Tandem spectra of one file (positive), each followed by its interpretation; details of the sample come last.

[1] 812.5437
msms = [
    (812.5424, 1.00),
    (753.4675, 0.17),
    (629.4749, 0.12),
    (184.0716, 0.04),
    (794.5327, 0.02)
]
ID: Tentative composition C42H80NNaO10P+. This ion alone may not settle the call. (p = 0.84). tR 3.6 min.
Annotated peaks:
812.5424 C42H80NNaO10P+ (precursor)
794.5327 C42H78NNaO9P+ loss of H2O
753.4675 C39H71NaO10P+ loss of C3H9N

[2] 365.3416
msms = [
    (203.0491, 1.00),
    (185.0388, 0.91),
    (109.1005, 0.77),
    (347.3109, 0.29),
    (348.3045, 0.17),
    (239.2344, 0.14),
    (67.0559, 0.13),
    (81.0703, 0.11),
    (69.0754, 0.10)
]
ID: Tentative composition C24H45O2+. This ion alone may not settle the call. tR 3.7 min.

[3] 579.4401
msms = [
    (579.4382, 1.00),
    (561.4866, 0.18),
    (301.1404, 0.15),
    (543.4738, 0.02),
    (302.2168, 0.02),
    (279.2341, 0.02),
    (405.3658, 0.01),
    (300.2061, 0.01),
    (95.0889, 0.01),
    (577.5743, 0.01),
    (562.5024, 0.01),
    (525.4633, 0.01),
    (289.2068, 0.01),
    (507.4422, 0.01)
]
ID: Composition C36H60NaO4+; not identified further. This ion alone may not settle the call. tR 3.7 min.

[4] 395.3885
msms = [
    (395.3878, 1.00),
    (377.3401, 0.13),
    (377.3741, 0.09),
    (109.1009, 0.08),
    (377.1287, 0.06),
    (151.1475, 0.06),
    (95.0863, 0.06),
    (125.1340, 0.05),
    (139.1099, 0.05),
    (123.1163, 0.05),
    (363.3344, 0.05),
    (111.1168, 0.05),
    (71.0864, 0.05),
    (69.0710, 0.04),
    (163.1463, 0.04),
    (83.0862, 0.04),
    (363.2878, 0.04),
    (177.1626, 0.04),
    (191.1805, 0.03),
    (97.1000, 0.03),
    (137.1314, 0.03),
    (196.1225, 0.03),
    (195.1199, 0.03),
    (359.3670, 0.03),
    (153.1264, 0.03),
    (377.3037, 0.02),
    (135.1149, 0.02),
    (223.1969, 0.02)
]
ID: Tentative composition C26H51O2+. tR 3.8 min.

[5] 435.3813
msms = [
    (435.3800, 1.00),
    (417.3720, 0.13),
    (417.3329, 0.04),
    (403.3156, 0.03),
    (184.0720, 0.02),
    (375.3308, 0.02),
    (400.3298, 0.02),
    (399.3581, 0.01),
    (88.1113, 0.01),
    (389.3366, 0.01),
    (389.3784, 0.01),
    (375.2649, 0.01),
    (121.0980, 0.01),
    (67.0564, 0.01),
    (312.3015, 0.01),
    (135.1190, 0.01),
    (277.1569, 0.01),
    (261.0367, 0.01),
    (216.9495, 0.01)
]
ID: Tentative composition C28H51O3+. This scan alone may not settle the call. tR 3.8 min.

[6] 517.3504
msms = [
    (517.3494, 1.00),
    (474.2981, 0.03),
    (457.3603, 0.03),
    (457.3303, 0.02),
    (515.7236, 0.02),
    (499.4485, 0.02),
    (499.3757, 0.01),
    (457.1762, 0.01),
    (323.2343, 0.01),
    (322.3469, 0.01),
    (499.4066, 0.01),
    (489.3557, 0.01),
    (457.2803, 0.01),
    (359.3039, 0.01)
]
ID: Tentative composition C29H50NaO6+. This ion alone may not settle the call. tR 3.9 min.

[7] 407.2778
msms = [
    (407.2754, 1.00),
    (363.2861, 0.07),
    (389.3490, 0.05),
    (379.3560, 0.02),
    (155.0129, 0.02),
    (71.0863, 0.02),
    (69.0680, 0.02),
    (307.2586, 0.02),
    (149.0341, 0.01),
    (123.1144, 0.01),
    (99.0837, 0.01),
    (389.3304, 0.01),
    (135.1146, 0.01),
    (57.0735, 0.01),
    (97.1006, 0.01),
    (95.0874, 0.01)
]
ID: Losses from the precursor: CO2 to 363.2861. Low-mass fragments fit 97.1006 C7H13+, 71.0863 C5H11+. tR 4.0 min.

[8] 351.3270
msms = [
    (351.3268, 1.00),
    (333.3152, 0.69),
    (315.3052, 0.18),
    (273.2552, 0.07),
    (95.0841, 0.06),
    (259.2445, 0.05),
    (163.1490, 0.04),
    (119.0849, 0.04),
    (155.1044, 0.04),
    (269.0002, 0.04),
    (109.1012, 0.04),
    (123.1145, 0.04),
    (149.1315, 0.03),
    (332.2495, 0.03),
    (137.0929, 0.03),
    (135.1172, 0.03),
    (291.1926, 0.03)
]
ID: Tentative formulas, best first: C23H43O2+ (score 0.94, explains 52%). Top candidate: [M+H]+ of C23H42O2. Under C23H43O2+: fragments: 333.3152 C23H41O+, 315.3052 C23H39+, 273.2552 C20H33+, 163.1490 C12H19+, 149.1315 C11H17+, 135.1172 C10H15+, 119.0849 C9H11+, 109.1012 C8H13+. Losses from the precursor: H2O to 333.3152, 2 H2O to 315.3052. tR 4.0 min.

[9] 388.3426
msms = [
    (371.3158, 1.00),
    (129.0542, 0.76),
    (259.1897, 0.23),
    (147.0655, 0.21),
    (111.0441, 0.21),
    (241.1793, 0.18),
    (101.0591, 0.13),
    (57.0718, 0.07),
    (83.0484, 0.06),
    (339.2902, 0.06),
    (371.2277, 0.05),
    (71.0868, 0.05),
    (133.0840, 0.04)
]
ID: Likely Di(2-ethylhexyl) adipate, CCCCC(CC)COC(=O)CCCCC(=O)OCC(CC)CCCC (C22H42O4, [M+NH4]+). Likely class: Fatty Acyls. (p = 0.84). tR 4.2 min.
Chance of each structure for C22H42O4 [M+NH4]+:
0.84 Di(2-ethylhexyl) adipate, CCCCC(CC)COC(=O)CCCCC(=O)OCC(CC)CCCC
0.07 Dioctyl adipate, CCCCCCCCOC(=O)CCCCC(=O)OCCCCCCCC
0.09 not listed
Annotated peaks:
371.3158 C22H43O4+ loss of NH3
339.2902 C21H39O3+ loss of CH7NO
259.1897 C14H27O4+ from *OC(=O)CCCCC(=O)OCC(CC)CCCC
147.0655 C6H11O4+
129.0542 C6H9O3+
111.0441 C6H7O2+
101.0591 C5H9O2+
83.0484 C5H7O+

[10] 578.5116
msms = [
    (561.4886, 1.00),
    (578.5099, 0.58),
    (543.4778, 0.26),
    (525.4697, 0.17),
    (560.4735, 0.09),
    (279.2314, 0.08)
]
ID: Likely formula C36H64O4 ([M+NH4]+, ion C36H68NO4+). Likely class: Fatty Acyls. (p = 0.86). tR 4.2 min.
Chance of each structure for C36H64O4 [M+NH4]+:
0.30 CCCCCCC1C=CC(CCCCCCCC(=O)O)C(C=CCCCCCCCC(=O)O)C1CCCCCC
0.13 CCCCCC=CCC1C(CCCCCC)C=CC(CCCCCCCC(=O)O)C1CCCCCCCC(=O)O
0.09 CCCCCC1C=CC(CCCCCCCCC(=O)O)C(C=CCCCCCCCCC(=O)O)C1CCCCC
0.48 not listed
Annotated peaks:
578.5099 C36H68NO4+ (precursor)
561.4886 C36H65O4+ loss of NH3
543.4778 C36H63O3+ loss of H2O + NH3
525.4697 C36H61O2+ loss of 2 H2O + NH3
279.2314 C18H31O2+

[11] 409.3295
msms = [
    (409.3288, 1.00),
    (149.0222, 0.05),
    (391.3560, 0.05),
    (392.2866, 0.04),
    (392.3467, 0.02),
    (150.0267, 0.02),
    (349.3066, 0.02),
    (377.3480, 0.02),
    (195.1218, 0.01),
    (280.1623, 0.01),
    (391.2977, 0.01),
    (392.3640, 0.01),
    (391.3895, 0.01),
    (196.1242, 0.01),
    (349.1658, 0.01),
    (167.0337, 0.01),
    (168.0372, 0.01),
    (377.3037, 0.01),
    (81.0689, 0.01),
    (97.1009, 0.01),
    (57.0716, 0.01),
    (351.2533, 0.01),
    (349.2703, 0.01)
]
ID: Losses from the precursor: CH4O to 377.3037, C2H4O2 to 349.3066. Low-mass fragments fit 97.1009 C7H13+. tR 4.2 min.

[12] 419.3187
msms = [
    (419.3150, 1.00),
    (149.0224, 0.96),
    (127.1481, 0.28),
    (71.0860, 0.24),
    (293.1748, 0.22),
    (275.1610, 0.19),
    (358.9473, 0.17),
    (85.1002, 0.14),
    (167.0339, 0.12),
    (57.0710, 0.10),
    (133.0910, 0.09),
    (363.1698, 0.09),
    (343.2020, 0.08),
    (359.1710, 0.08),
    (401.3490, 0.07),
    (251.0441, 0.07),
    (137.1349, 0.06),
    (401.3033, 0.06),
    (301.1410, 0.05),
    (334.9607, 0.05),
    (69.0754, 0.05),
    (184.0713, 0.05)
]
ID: Likely Diisononyl phthalate, CC(C)CCCCCCOC(=O)c1ccccc1C(=O)OCCCCCCC(C)C or a close isomer (C26H42O4, [M+H]+). Likely class: Benzene and substituted derivatives. (p = 0.72). tR 4.4 min.
Chance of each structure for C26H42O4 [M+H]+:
0.72 Diisononyl phthalate, CC(C)CCCCCCOC(=O)c1ccccc1C(=O)OCCCCCCC(C)C
0.08 Bis(3,5,5-trimethylhexyl) phthalate, CC(CCOC(=O)c1ccccc1C(=O)OCCC(C)CC(C)(C)C)CC(C)(C)C
0.20 not listed
Annotated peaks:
419.3150 C26H43O4+ (precursor)
401.3033 C26H41O3+ loss of H2O
293.1748 C17H25O4+
167.0339 C8H7O4+
149.0224 C8H5O3+
127.1481 C9H19+
85.1002 C6H13+
71.0860 C5H11+
57.0710 C4H9+

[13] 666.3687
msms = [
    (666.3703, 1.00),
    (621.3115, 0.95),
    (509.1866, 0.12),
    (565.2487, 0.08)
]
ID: Tentative formulas, best first: C31H56NO14+ (score 0.29, explains 95%). Losses from the precursor: C2H7N to 621.3115. tR 4.7 min.

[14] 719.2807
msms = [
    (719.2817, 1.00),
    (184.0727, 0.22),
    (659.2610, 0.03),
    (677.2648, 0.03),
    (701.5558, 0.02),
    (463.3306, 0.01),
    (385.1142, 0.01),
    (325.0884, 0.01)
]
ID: Losses from the precursor: C2H2O to 677.2648, C2H4O2 to 659.2610. tR 4.8 min.

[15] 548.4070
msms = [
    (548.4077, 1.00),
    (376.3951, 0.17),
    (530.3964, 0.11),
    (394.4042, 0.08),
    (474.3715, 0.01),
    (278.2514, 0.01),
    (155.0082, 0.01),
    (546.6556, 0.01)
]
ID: Tentative formulas, best first: C31H54N3O5+ (score 0.73, explains 84%). Top candidate: [M+H]+ of C31H53N3O5. Under C31H54N3O5+: fragment formulas: 530.3964 C31H52N3O4+, 474.3715 C28H48N3O3+, 376.3951 C26H50N+, 155.0082 C5H3N2O4+. Losses from the precursor: H2O to 530.3964. tR 4.8 min.

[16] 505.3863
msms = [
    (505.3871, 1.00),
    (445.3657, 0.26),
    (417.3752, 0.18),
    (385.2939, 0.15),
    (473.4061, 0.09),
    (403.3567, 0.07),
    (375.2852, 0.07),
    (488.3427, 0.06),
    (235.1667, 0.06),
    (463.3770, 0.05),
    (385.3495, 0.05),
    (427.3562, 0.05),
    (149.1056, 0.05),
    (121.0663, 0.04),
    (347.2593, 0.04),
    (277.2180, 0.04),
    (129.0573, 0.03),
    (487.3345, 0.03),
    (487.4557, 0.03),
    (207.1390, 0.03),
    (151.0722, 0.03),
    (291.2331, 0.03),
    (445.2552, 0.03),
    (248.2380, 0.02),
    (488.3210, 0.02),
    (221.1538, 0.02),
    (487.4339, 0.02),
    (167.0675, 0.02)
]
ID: Losses from the precursor: C2H4O2 to 445.3657. tR 5.0 min.

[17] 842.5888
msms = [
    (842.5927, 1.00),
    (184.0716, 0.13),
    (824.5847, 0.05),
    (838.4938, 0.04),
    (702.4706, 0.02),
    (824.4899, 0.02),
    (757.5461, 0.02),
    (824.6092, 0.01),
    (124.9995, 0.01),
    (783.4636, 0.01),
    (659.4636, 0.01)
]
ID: Likely formula C46H84NO10P ([M+H]+, ion C46H85NO10P+). Likely class: Glycerophospholipids. (p = 0.72). tR 5.0 min.
Annotated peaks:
842.5927 C46H85NO10P+ (precursor)
824.5847 C46H83NO9P+ loss of H2O
702.4706 C37H69NO9P+
659.4636 C36H68O8P+
184.0716 C9H12O4+•
124.9995 C2H6O4P+

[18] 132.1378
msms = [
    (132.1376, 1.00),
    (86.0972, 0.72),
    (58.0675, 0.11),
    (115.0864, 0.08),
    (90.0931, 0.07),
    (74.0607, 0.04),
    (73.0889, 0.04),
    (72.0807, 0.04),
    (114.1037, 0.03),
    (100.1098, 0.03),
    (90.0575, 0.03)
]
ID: Likely formula C7H17NO ([M+H]+, ion C7H18NO+). Likely class: Organonitrogen compounds. (p = 0.89). tR 5.0 min.
Annotated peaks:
132.1376 C7H18NO+ (precursor)
86.0972 C5H12N+ loss of C2H6O
74.0607 C3H8NO+ loss of C4H10
72.0807 C4H10N+ loss of C3H8O

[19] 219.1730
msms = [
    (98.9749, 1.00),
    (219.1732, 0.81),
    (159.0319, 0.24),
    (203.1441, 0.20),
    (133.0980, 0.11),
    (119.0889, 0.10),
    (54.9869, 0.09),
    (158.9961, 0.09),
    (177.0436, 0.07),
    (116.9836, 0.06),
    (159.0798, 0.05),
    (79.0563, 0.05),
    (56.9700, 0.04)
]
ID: Tentative composition C15H23O+. This scan alone may not settle the call. Some main peaks are unassigned, so the spectrum may be mixed. tR 5.0 min.

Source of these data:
Run type: pooled QC
Method: QTOF positive mode
Dataset: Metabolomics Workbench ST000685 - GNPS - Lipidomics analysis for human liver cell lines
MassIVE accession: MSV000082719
